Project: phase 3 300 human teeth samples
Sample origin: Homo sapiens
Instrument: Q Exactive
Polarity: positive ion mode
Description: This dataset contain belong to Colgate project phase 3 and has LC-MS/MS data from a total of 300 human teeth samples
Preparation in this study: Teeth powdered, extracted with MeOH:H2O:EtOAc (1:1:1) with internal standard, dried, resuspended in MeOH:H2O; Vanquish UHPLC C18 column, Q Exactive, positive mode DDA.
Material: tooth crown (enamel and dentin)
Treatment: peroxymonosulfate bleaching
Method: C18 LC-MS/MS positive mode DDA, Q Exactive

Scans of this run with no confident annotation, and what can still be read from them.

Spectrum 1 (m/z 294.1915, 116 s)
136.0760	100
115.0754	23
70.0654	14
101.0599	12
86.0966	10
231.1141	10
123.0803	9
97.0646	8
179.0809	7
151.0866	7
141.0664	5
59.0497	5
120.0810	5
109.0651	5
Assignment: Candidate ion formulas, none certain: C13H28NO6+ (75% of fragment height). Assuming C13H28NO6+: peaks explained: 115.0754 C6H11O2+, 109.0651 C7H9O+, 101.0599 C5H9O2+, 97.0646 C6H9O+, 59.0497 C3H7O+. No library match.

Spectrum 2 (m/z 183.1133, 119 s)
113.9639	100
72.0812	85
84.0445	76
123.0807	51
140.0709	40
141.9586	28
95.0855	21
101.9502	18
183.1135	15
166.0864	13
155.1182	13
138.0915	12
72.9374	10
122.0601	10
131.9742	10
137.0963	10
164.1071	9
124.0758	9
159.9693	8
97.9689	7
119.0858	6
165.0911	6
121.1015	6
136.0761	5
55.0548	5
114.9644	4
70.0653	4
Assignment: The ion is C9H15N2O2+. This scan alone may not settle the call.
Assigned peaks: 55.0548 C4H7+ | 70.0653 C4H8N+ | 72.0812 C4H10N+ | 84.0445 C4H6NO+ (C5H9NO lost) | 95.0855 C7H11+ (C2H4N2O2 lost) | 122.0601 C7H8NO+ (C2H7NO lost) | 124.0758 C7H10NO+ (C2H5NO lost) | 136.0761 C8H10NO+ (CH5NO lost) | 138.0915 C8H12NO+ (CH3NO lost) | 140.0709 C7H10NO2+ (C2H5N lost) | 155.1182 C8H15N2O+ (CO lost) | 166.0864 C9H12NO2+ (NH3 lost) | 183.1135 C9H15N2O2+ precursor

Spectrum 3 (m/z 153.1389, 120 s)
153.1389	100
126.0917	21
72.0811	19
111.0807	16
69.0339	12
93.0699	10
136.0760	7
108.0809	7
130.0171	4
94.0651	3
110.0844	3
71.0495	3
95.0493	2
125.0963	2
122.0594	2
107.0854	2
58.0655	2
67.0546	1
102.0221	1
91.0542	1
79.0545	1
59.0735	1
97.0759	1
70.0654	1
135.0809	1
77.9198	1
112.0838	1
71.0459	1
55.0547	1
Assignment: The ion is C9H17N2+.

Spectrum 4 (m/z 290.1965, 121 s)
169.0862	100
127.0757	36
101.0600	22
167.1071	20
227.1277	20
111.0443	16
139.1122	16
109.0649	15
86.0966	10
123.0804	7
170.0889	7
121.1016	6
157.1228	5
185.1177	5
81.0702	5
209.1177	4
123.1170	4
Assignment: Tentative composition C14H28NO5+.
Assigned peaks: 81.0702 C6H9+ | 101.0600 C5H9O2+ | 109.0649 C7H9O+ | 111.0443 C6H7O2+ | 121.1016 C9H13+ | 123.1170 C9H15+ | 127.0757 C7H11O2+ | 139.1122 C9H15O+ | 157.1228 C9H17O2+ | 185.1177 C10H17O3+ | 209.1177 C12H17O3+ (C2H11NO2 lost) | 227.1277 C12H19O4+ (C2H9NO lost)

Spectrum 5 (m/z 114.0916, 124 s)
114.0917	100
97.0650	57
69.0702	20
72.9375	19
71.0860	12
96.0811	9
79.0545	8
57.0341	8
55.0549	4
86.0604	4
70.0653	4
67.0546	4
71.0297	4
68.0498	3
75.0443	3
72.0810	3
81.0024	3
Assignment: Likely formula C6H11NO ([M+H]+, ion C6H12NO+).
Assigned peaks: 55.0549 C4H7+ (C2H5NO lost) | 57.0341 C3H5O+ (C3H7N lost) | 67.0546 C5H7+ (CH5NO lost) | 68.0498 C4H6N+ (C2H6O lost) | 69.0702 C5H9+ (CH3NO lost) | 70.0653 C4H8N+ (C2H4O lost) | 71.0860 C5H11+ (HNCO lost) | 72.0810 C4H10N+ (C2H2O lost) | 79.0545 C6H7+ (H2O + NH3 lost) | 86.0604 C4H8NO+ (C2H4 lost) | 96.0811 C6H10N+ (H2O lost) | 97.0650 C6H9O+ (NH3 lost) | 114.0917 C6H12NO+ precursor

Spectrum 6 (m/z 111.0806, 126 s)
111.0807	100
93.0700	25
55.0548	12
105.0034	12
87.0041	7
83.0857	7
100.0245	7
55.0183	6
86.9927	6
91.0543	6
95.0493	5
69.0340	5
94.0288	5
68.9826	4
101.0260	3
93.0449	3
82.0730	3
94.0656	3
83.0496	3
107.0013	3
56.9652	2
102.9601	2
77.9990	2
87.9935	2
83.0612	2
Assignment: The ion is C7H11O+.

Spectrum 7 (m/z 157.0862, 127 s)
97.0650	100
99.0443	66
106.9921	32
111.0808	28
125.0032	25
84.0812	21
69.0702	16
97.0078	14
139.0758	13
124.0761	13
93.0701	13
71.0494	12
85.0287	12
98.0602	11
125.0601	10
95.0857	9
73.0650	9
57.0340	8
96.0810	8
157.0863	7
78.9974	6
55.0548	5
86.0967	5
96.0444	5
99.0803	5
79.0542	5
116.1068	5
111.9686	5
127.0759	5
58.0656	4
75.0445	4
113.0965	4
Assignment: Losses from the precursor: H2O to 139.0758, CH2O2 to 111.0808, C2H4O2 to 97.0650, CH2O2 + H2O to 93.0701. Small ions: 139.0758 C8H11O2+, 125.0601 C7H9O2+, 111.0808 C7H11O+, 99.0443 C5H7O2+, 98.0602 C5H8NO+, 97.0650 C6H9O+, 96.0810 C6H10N+, 95.0857 C7H11+, 93.0701 C7H9+, 85.0287 C4H5O2+, 84.0812 C5H10N+, 73.0650 C4H9O+, 71.0494 C4H7O+, 69.0702 C5H9+, 57.0340 C3H5O+, 55.0548 C4H7+. Commonly read as 84.0812 (lysine or pipecolate immonium), though other structures fit. No confident formula. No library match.

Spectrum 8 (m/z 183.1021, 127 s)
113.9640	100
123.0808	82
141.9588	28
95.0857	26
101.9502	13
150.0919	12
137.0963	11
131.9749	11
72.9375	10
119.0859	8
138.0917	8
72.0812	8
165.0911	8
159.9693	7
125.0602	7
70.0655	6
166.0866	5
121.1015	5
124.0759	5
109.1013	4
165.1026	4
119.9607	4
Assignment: Likely formula C10H14O3 ([M+H]+, ion C10H15O3+). Much of the strong signal is not assigned to this ion.
